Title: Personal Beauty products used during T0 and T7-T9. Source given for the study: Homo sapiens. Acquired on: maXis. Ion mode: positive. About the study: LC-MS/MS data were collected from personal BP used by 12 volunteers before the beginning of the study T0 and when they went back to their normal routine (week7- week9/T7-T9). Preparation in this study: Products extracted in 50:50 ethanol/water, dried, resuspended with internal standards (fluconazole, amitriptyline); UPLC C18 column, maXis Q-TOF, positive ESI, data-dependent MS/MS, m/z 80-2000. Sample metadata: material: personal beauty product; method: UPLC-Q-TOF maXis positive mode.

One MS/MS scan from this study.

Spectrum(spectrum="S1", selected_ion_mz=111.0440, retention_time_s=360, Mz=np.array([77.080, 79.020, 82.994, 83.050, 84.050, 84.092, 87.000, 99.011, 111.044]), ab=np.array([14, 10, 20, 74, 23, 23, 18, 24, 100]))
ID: Likely formula C6H6O2 ([M+H]+, ion C6H7O2+).
